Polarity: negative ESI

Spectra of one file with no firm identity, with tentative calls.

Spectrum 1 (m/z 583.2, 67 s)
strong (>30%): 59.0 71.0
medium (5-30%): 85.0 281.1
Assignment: Likely formula C26H34O12 ([M+HCOO]-, ion C27H35O14-).

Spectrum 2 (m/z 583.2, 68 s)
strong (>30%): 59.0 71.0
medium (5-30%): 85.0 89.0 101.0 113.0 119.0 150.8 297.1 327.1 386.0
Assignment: Likely formula C26H34O12 ([M+HCOO]-, ion C27H35O14-).

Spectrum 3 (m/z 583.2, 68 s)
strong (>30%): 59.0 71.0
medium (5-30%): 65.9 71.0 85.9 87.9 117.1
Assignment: The ion is C27H35O14-. A better scan would help confirm this.

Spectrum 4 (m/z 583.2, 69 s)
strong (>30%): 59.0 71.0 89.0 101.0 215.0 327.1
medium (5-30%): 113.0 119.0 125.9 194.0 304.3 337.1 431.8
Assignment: Likely formula C26H34O12 ([M+HCOO]-, ion C27H35O14-).

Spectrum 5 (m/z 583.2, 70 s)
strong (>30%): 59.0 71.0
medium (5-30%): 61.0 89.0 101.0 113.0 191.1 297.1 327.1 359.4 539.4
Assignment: Likely formula C26H34O12 ([M+HCOO]-, ion C27H35O14-).

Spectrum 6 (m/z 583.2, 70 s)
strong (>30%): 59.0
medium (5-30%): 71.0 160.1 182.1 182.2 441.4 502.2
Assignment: The ion is C27H35O14-. A better scan would help confirm this.

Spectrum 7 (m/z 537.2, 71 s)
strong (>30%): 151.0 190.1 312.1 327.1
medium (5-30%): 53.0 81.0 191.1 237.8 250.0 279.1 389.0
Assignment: The ion is C26H33O12-.

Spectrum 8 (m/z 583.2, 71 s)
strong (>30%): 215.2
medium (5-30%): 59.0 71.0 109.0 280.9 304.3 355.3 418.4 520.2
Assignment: The ion is C27H35O14-. A better scan would help confirm this.

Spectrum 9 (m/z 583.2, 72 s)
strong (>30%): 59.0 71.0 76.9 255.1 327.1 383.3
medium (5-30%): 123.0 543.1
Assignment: The ion is C27H35O14-. A better scan would help confirm this.

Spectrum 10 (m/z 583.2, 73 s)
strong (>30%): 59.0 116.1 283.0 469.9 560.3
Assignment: The ion is C27H35O14-. A better scan would help confirm this.

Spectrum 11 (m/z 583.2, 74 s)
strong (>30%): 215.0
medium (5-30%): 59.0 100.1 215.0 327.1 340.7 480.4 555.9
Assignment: The ion is C27H35O14-. A better scan would help confirm this.

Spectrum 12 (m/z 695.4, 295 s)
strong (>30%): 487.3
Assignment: Tentative composition C37H59O12-. (p = 0.84).
Ranked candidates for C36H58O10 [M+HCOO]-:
Pedunculoside, CC1CCC2(C(=O)OC3OC(CO)C(O)C(O)C3O)CCC3(C)C(=CCC4C5(C)CCC(O)C(C)(CO)C5CCC43C)C2C1(C)O: 0.14
Rosamultin, CC1CCC2(C(=O)OC3OC(CO)C(O)C(O)C3O)CCC3(C)C(=CCC4C5(C)CC(O)C(O)C(C)(C)C5CCC43C)C2C1(C)O: 0.04
other: 0.82

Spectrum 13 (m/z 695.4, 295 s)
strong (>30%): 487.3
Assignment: Tentative composition C37H59O12-. (p = 0.83).
Ranked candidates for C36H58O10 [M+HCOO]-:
Pedunculoside, CC1CCC2(C(=O)OC3OC(CO)C(O)C(O)C3O)CCC3(C)C(=CCC4C5(C)CCC(O)C(C)(CO)C5CCC43C)C2C1(C)O: 0.14
Rosamultin, CC1CCC2(C(=O)OC3OC(CO)C(O)C(O)C3O)CCC3(C)C(=CCC4C5(C)CC(O)C(O)C(C)(C)C5CCC43C)C2C1(C)O: 0.04
other: 0.82

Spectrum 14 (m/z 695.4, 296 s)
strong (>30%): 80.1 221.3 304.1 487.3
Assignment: Tentative composition C37H59O12-. (p = 0.62)

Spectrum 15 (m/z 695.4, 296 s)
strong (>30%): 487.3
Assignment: Tentative composition C37H59O12-. (p = 0.74).
Ranked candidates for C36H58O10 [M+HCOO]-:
Pedunculoside, CC1CCC2(C(=O)OC3OC(CO)C(O)C(O)C3O)CCC3(C)C(=CCC4C5(C)CCC(O)C(C)(CO)C5CCC43C)C2C1(C)O: 0.13
Rosamultin, CC1CCC2(C(=O)OC3OC(CO)C(O)C(O)C3O)CCC3(C)C(=CCC4C5(C)CC(O)C(O)C(C)(C)C5CCC43C)C2C1(C)O: 0.03
other: 0.84

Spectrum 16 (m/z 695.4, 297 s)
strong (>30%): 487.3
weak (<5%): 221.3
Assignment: Tentative composition C37H59O12-. (p = 0.74).
Ranked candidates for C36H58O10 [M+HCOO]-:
Pedunculoside, CC1CCC2(C(=O)OC3OC(CO)C(O)C(O)C3O)CCC3(C)C(=CCC4C5(C)CCC(O)C(C)(CO)C5CCC43C)C2C1(C)O: 0.12
other: 0.88
